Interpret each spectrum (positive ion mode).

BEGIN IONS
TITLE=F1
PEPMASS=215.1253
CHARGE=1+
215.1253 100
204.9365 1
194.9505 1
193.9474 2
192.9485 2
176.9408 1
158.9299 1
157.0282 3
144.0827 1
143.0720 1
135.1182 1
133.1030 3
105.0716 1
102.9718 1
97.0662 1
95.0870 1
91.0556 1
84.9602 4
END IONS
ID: Tentative composition C9H20NaO4+. This spectrum alone may not be enough to confirm it. RT 1.8 min.

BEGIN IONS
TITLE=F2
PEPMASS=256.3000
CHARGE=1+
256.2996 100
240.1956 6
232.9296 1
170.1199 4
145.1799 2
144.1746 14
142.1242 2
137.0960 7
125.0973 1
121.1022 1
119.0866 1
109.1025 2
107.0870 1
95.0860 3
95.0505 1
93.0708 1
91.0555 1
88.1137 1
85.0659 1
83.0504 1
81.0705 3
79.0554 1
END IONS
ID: Tentative composition C17H38N+. RT 3.7 min.

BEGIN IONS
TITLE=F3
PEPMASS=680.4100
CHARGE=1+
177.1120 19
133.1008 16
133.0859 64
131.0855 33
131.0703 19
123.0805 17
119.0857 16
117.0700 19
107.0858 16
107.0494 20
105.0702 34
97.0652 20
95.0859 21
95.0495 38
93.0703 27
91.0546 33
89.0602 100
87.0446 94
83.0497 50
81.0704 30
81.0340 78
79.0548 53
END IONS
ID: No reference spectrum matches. No formula scored well. By mass alone: 131.0855 C10H11+, 119.0857 C9H11+, 117.0700 C9H9+, 107.0858 C8H11+, 107.0494 C7H7O+, 105.0702 C8H9+, 97.0652 C6H9O+, 95.0859 C7H11+, 95.0495 C6H7O+, 93.0703 C7H9+, 91.0546 C7H7+, 89.0602 C4H9O2+, 87.0446 C4H7O2+, 83.0497 C5H7O+, 81.0704 C6H9+, 81.0340 C5H5O+, 79.0548 C6H7+. Often a marker: 91.0546 (benzyl or tropylium), 89.0602 (polyethylene glycol unit); isomers are possible. RT 2.9 min.

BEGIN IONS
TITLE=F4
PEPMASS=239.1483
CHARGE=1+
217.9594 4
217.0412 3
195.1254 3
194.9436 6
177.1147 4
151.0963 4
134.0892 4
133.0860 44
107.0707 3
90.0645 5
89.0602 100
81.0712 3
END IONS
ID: Likely pentaethylene glycol, OCCOCCOCCOCCOCCO (C10H22O6, [M+H]+). Class: Organooxygen compounds. Estimated probability 0.76. RT 1.7 min.
Structure candidates for C10H22O6 [M+H]+, most likely first: 0.76 pentaethylene glycol, OCCOCCOCCOCCOCCO; 0.24 not listed
Annotated peaks: 89.0602 C4H9O2+ from *CCOCCO

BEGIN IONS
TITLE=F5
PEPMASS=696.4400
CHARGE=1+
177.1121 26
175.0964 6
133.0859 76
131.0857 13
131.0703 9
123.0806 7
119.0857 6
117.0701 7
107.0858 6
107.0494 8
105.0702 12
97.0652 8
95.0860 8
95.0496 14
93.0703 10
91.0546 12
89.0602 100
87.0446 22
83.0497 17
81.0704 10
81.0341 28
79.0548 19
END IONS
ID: [M+NH4]+ of C30H62O16; best candidate, uncertain: HO-PEG15-OH, OCCOCCOCCOCCOCCOCCOCCOCCOCCOCCOCCOCCOCCOCCOCCO. Estimated probability 0.57. RT 2.7 min.
Structure candidates for C30H62O16 [M+NH4]+, most likely first: 0.57 HO-PEG15-OH, OCCOCCOCCOCCOCCOCCOCCOCCOCCOCCOCCOCCOCCOCCOCCO; 0.43 not listed
Annotated peaks: 79.0548 C6H7+; 81.0341 C5H5O+; 81.0704 C6H9+; 83.0497 C5H7O+; 87.0446 C4H7O2+; 89.0602 C4H9O2+; 91.0546 C7H7+; 93.0703 C7H9+; 95.0496 C6H7O+; 95.0860 C7H11+; 97.0652 C6H9O+; 105.0702 C8H9+; 107.0494 C7H7O+; 107.0858 C8H11+; 117.0701 C9H9+; 119.0857 C9H11+; 123.0806 C8H11O+; 131.0703 C6H11O3+; 131.0857 C10H11+; 175.0964 C8H15O4+

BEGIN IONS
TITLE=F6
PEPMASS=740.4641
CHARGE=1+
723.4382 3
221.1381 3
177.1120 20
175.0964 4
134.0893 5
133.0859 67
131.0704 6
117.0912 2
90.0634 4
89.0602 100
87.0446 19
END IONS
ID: Likely HO-PEG16-OH, OCCOCCOCCOCCOCCOCCOCCOCCOCCOCCOCCOCCOCCOCCOCCOCCO (C32H66O17, [M+NH4]+). Class: Organooxygen compounds. Estimated probability 0.84. RT 2.6 min.
Structure candidates for C32H66O17 [M+NH4]+, most likely first: 0.84 HO-PEG16-OH, OCCOCCOCCOCCOCCOCCOCCOCCOCCOCCOCCOCCOCCOCCOCCOCCO; 0.16 not listed
Annotated peaks: 87.0446 C4H7O2+; 89.0602 C4H9O2+ from *CCOCCO; 131.0704 C6H11O3+

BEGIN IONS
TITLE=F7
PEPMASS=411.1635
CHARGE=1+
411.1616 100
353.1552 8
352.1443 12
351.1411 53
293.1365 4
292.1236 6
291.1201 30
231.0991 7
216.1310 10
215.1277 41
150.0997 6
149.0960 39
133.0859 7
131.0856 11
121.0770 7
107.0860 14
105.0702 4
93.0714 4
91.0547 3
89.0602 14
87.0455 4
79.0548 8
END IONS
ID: Tentative composition C18H28NaO9+. Estimated probability 0.59. RT 3.6 min.
Annotated peaks: 79.0548 C6H7+; 89.0602 C4H9O2+; 91.0547 C7H7+; 105.0702 C8H9+; 107.0860 C8H11+; 131.0856 C10H11+; 149.0960 C10H13O+; 215.1277 C11H19O4+; 231.0991 C12H16NaO3+; 291.1201 C14H20NaO5+; 293.1365 C14H22NaO5+; 351.1411 C16H24NaO7+ (loss of C2H4O2); 411.1616 precursor

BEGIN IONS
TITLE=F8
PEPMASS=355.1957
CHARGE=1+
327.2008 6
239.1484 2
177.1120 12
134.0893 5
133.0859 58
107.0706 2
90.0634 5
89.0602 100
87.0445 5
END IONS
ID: Tentative composition C15H31O9+. This ion alone may not settle the call. Estimated probability 0.87. RT 2.1 min.
Annotated peaks: 87.0445 C4H7O2+; 89.0602 C4H9O2+; 327.2008 C14H31O8+ (loss of CO)

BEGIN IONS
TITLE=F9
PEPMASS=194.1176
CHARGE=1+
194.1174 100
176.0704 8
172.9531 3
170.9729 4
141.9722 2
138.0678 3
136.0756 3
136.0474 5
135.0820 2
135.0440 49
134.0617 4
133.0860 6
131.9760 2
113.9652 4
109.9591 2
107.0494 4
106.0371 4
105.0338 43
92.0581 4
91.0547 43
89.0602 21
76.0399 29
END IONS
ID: Ion C11H16NO2+, likely [M+H]+ of C11H15NO2; structure open. Estimated probability 0.79. RT 1.9 min.
Annotated peaks: 76.0399 C2H6NO2+; 91.0547 C7H7+; 105.0338 C7H5O+ (loss of C4H11NO); 107.0494 C7H7O+ (loss of C4H9NO); 135.0440 C8H7O2+ (loss of C3H9N); 136.0756 C8H10NO+ (loss of C3H6O); 194.1174 precursor

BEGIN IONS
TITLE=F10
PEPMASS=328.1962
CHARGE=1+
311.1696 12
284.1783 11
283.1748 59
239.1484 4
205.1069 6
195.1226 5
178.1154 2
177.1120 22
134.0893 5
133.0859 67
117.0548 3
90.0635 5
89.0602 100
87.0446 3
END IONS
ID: Likely O=COCCOCCOCCOCCOCCOCCO (C13H26O8, [M+NH4]+). Estimated probability 0.74. RT 2.0 min.
Structure candidates for C13H26O8 [M+NH4]+, most likely first: 0.74 O=COCCOCCOCCOCCOCCOCCO; 0.26 not listed
Annotated peaks: 89.0602 C4H9O2+ from *CCOCCO; 195.1226 C8H19O5+; 239.1484 C10H23O6+ (loss of C3H7NO2); 283.1748 C12H27O7+ (loss of CH3NO); 311.1696 C13H27O8+ (loss of NH3)

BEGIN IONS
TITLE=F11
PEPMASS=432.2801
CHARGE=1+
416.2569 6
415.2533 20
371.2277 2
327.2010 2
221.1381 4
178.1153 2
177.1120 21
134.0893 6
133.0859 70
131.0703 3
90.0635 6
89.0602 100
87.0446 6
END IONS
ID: Likely Nonaethylene glycol, OCCOCCOCCOCCOCCOCCOCCOCCOCCO (C18H38O10, [M+NH4]+). Class: Organooxygen compounds. Estimated probability 0.88. RT 2.1 min.
Structure candidates for C18H38O10 [M+NH4]+, most likely first: 0.88 Nonaethylene glycol, OCCOCCOCCOCCOCCOCCOCCOCCOCCO; 0.12 not listed
Annotated peaks: 87.0446 C4H7O2+; 89.0602 C4H9O2+ from *CCOCCO; 221.1381 C10H21O5+ from *CCOCCOCCOCCOCCO; 415.2533 C18H39O10+ (loss of NH3)

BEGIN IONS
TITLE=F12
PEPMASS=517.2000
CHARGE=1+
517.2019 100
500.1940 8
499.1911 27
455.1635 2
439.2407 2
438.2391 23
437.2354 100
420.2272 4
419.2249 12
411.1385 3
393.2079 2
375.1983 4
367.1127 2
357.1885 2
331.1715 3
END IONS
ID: Ion C18H39NaO13P+, likely [M+Na]+ of C18H39O13P; structure open. Class: Organic phosphoric acids and derivatives. Estimated probability 0.89. RT 1.7 min.
Structure candidates for C18H39O13P [M+Na]+, most likely first: 0.16 O=P(O)(O)OCCOCCOCCOCCOCCOCCOCCOCCOCCO (in silico); 0.84 not listed
Annotated peaks: 375.1983 C16H32NaO8+; 419.2249 C18H36NaO9+ (loss of H3PO4); 437.2354 C18H38NaO10+ (loss of HPO3); 499.1911 C18H37NaO12P+ (loss of H2O); 517.2019 precursor

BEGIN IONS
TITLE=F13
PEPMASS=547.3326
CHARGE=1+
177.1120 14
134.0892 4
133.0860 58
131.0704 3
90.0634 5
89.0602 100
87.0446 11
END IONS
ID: Likely dodecaethylene glycol, OCCOCCOCCOCCOCCOCCOCCOCCOCCOCCOCCOCCO (C24H50O13, [M+H]+). Class: Organooxygen compounds. Estimated probability 0.84. RT 2.4 min.
Structure candidates for C24H50O13 [M+H]+, most likely first: 0.84 dodecaethylene glycol, OCCOCCOCCOCCOCCOCCOCCOCCOCCOCCOCCOCCO; 0.16 not listed
Annotated peaks: 87.0446 C4H7O2+; 89.0602 C4H9O2+ from *CCOCCO

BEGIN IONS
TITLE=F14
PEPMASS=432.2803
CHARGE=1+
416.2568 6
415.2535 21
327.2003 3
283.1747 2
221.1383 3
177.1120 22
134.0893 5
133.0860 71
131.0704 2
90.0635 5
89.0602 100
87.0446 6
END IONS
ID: Likely Nonaethylene glycol, OCCOCCOCCOCCOCCOCCOCCOCCOCCO (C18H38O10, [M+NH4]+). Class: Organooxygen compounds. Estimated probability 0.88. RT 2.2 min.
Structure candidates for C18H38O10 [M+NH4]+, most likely first: 0.88 Nonaethylene glycol, OCCOCCOCCOCCOCCOCCOCCOCCOCCO; 0.12 not listed
Annotated peaks: 87.0446 C4H7O2+; 89.0602 C4H9O2+ from *CCOCCO; 415.2535 C18H39O10+ (loss of NH3)

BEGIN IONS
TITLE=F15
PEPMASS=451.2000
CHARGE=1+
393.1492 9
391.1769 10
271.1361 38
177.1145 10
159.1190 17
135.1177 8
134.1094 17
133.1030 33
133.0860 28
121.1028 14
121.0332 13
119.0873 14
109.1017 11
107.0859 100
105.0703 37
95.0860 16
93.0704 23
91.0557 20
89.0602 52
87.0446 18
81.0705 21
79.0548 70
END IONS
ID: Tentative composition C20H35O9S+. Estimated probability 0.88. RT 3.7 min.
Annotated peaks: 79.0548 C6H7+; 81.0705 C6H9+; 87.0446 C4H7O2+; 89.0602 C4H9O2+; 93.0704 C7H9+; 95.0860 C7H11+; 105.0703 C8H9+; 107.0859 C8H11+; 109.1017 C8H13+; 134.1094 C10H14+•; 135.1177 C10H15+; 271.1361 C14H23O3S+

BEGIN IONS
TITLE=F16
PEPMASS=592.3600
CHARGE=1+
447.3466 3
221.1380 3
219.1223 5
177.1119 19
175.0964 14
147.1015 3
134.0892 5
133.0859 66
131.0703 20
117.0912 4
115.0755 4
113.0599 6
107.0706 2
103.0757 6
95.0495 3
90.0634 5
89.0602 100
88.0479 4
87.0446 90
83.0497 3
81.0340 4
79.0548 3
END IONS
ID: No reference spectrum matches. Ranked ion formulas (unconfirmed): C29H55NO9P+ 0.29; C31H50N3O8+ 0.24. By mass alone: 113.0599 C6H9O2+, 103.0757 C5H11O2+, 89.0602 C4H9O2+, 87.0446 C4H7O2+. Often a marker: 89.0602 (polyethylene glycol unit); isomers are possible. RT 2.8 min.

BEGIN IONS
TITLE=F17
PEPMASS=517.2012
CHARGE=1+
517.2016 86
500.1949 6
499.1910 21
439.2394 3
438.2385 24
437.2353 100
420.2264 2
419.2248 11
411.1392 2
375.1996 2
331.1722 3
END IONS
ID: Ion C18H39NaO13P+, likely [M+Na]+ of C18H39O13P; structure open. Class: Organic phosphoric acids and derivatives. Estimated probability 0.89. RT 1.8 min.
Structure candidates for C18H39O13P [M+Na]+, most likely first: 0.16 O=P(O)(O)OCCOCCOCCOCCOCCOCCOCCOCCOCCO (in silico); 0.84 not listed
Annotated peaks: 419.2248 C18H36NaO9+ (loss of H3PO4); 437.2353 C18H38NaO10+ (loss of HPO3); 499.1910 C18H37NaO12P+ (loss of H2O); 517.2016 precursor

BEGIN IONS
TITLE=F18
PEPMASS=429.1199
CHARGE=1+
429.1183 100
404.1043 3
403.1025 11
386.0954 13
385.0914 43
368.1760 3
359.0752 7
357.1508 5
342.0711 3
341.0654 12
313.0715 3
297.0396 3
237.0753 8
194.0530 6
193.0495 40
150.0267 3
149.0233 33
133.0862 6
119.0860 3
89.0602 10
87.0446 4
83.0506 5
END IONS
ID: Tentative composition C22H21O9+. Estimated probability 0.56. RT 3.7 min.
Annotated peaks: 87.0446 C4H7O2+; 89.0602 C4H9O2+; 119.0860 C9H11+; 149.0233 C8H5O3+; 193.0495 C10H9O4+; 237.0753 C12H13O5+; 297.0396 C16H9O6+; 313.0715 C17H13O6+; 341.0654 C18H13O7+ (loss of C4H8O2); 385.0914 C20H17O8+ (loss of C2H4O); 403.1025 C20H19O9+ (loss of C2H2); 429.1183 precursor

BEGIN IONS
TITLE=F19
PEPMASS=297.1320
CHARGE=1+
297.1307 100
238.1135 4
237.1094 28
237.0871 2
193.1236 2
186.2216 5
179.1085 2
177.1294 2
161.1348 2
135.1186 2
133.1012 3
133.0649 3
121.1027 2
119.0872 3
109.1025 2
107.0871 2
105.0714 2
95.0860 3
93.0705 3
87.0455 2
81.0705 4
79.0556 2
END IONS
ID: Tentative composition C13H22NaO6+. This ion alone may not settle the call. Estimated probability 0.88. RT 3.7 min.
Annotated peaks: 81.0705 C6H9+; 93.0705 C7H9+; 95.0860 C7H11+; 133.0649 C9H9O+; 193.1236 C12H17O2+; 237.1094 C11H18NaO4+ (loss of C2H4O2); 297.1307 precursor

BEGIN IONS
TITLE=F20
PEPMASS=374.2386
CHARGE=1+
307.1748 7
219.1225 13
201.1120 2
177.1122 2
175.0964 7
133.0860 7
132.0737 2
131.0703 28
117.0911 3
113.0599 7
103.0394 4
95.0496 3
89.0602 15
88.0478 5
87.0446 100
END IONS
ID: Tentative composition C15H36NO9+. Estimated probability 0.66. RT 1.8 min.
Structure candidates for C15H32O9 [M+NH4]+, most likely first: 0.41 COC(O)COCCOCCOCCOCCOCCOCCO; 0.59 not listed
Annotated peaks: 87.0446 C4H7O2+; 89.0602 C4H9O2+; 113.0599 C6H9O2+; 131.0703 C6H11O3+; 175.0964 C8H15O4+; 307.1748 C14H27O7+ (loss of CH9NO2)

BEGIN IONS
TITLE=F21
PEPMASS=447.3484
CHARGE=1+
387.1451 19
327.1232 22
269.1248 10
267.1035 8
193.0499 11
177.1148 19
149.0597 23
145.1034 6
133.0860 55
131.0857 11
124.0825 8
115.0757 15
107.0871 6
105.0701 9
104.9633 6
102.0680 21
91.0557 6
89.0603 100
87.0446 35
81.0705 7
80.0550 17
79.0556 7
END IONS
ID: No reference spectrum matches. No formula scored well. By mass alone: 131.0857 C10H11+, 115.0757 C6H11O2+, 105.0701 C8H9+, 89.0603 C4H9O2+, 87.0446 C4H7O2+, 81.0705 C6H9+. Often a marker: 89.0603 (polyethylene glycol unit); isomers are possible. RT 3.4 min.

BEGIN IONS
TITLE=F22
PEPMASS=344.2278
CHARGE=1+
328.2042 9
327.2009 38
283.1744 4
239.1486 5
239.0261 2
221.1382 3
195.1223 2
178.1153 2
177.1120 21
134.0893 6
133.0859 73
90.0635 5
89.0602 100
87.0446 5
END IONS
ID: Likely heptaethylene glycol, OCCOCCOCCOCCOCCOCCOCCO (C14H30O8, [M+NH4]+). Class: Organooxygen compounds. Estimated probability 0.82. RT 1.9 min.
Structure candidates for C14H30O8 [M+NH4]+, most likely first: 0.82 heptaethylene glycol, OCCOCCOCCOCCOCCOCCOCCO; 0.18 not listed
Annotated peaks: 87.0446 C4H7O2+; 89.0602 C4H9O2+ from *CCOCCO; 239.1486 C10H23O6+ from *OCCOCCOCCOCCOCCO; 327.2009 C14H31O8+ (loss of NH3)

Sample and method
Organism or sample type: Homo sapiens
Instrument: Q Exactive
Preparation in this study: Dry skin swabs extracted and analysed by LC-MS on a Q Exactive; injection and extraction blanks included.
Time: 4 days since placement
Material: skin swab, left hip (dry swab)
Clinical group: pre rupture
Title: Swabs from Forensics Body Decomposition Project
